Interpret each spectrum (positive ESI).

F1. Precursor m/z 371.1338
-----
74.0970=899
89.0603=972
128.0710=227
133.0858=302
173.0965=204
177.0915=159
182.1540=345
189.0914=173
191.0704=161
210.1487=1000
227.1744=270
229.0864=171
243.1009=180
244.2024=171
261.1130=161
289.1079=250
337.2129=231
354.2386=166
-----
Likely formula C17H22O9 ([M+H]+, ion C17H23O9+). tR 2.8 min.
Peak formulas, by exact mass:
89.0603 C4H9O2+
133.0858 C6H13O3+
173.0965 C12H13O+
177.0915 C11H13O2+
189.0914 C12H13O2+
191.0704 C11H11O3+
229.0864 C14H13O3+
261.1130 C15H17O4+
289.1079 C16H17O5+

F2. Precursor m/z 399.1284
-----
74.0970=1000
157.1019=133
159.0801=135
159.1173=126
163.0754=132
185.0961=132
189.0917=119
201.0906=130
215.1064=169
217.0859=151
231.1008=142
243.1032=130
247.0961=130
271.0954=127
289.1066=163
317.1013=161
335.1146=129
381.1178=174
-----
Likely formula C18H22O10 ([M+H]+, ion C18H23O10+). tR 2.9 min.

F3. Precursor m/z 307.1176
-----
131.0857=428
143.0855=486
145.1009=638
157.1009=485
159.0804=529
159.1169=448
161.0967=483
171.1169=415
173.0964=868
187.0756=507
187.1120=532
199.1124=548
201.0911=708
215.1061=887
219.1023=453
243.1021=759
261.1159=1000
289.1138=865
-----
Losses from the precursor: CH2O2 + H2O to 243.1021, C6H8O6 to 131.0857. By mass alone: 171.1169 C13H15+, 159.1169 C12H15+, 159.0804 C11H11O+, 143.0855 C11H11+, 131.0857 C10H11+. tR 2.9 min.

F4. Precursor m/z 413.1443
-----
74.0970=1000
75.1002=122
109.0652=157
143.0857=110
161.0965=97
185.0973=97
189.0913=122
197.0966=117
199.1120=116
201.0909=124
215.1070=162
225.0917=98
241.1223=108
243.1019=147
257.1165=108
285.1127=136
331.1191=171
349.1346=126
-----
Tentative composition C19H25O10+. tR 3.0 min.
Peak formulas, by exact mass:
109.0652 C7H9O+
143.0857 C11H11+
161.0965 C11H13O+
185.0973 C13H13O+
189.0913 C12H13O2+
197.0966 C14H13O+
199.1120 C14H15O+
201.0909 C13H13O2+
215.1070 C14H15O2+
225.0917 C15H13O2+
241.1223 C16H17O2+
243.1019 C15H15O3+
285.1127 C17H17O4+
331.1191 C18H19O6+

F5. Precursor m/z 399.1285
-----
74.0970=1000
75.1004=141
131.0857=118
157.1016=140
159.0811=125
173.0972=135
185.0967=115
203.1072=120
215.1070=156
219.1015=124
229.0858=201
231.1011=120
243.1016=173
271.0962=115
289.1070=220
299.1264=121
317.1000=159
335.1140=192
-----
Tentative composition C18H23O10+. This scan alone may not settle the call. tR 3.0 min.
Peak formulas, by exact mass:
131.0857 C10H11+
157.1016 C12H13+
159.0811 C11H11O+
173.0972 C12H13O+
185.0967 C13H13O+
203.1072 C13H15O2+
215.1070 C14H15O2+
219.1015 C13H15O3+
229.0858 C14H13O3+
243.1016 C15H15O3+
271.0962 C16H15O4+
289.1070 C16H17O5+
335.1140 C17H19O7+

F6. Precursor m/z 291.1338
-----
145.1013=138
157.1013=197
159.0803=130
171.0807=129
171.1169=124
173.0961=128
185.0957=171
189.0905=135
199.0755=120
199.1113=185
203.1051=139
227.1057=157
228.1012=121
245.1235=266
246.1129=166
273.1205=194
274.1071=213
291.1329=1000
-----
Losses from the precursor: NH3 to 274.1071, CH3NO to 246.1129. By mass alone: 173.0961 C12H13O+, 171.1169 C13H15+, 157.1013 C12H13+, 145.1013 C11H13+. tR 3.0 min.

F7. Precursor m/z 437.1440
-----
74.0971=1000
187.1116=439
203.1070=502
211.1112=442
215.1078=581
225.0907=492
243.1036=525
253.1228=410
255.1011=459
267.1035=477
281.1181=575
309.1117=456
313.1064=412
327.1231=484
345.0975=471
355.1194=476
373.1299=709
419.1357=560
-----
Tentative composition C21H25O10+. tR 3.0 min.
Peak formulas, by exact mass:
187.1116 C13H15O+
203.1070 C13H15O2+
215.1078 C14H15O2+
225.0907 C15H13O2+
253.1228 C17H17O2+
281.1181 C18H17O3+
327.1231 C19H19O5+
345.0975 C18H17O7+
355.1194 C20H19O6+
373.1299 C20H21O7+
419.1357 C21H23O9+

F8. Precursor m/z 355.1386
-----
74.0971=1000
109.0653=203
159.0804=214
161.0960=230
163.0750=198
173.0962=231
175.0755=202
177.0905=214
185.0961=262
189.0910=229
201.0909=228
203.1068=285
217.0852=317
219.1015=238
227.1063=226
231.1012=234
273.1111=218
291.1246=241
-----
Likely formula C17H22O8 ([M+H]+, ion C17H23O8+). tR 3.1 min.
Peak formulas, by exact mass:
109.0653 C7H9O+
159.0804 C11H11O+
161.0960 C11H13O+
163.0750 C10H11O2+
173.0962 C12H13O+
175.0755 C11H11O2+
185.0961 C13H13O+
189.0910 C12H13O2+
201.0909 C13H13O2+
203.1068 C13H15O2+
219.1015 C13H15O3+
227.1063 C15H15O2+
231.1012 C14H15O3+

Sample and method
Source given for the study: environmental samples
MS platform: Q Exactive HF
Preparation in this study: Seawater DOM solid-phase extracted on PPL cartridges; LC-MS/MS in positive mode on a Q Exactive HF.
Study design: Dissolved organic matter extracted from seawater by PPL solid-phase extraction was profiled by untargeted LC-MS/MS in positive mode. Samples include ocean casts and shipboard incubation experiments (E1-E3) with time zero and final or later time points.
This injection: material: seawater dissolved organic matter; extract: PPL solid-phase extraction; method: LC-MS/MS positive mode, Q Exactive HF; setting: incubation experiment E1
Project: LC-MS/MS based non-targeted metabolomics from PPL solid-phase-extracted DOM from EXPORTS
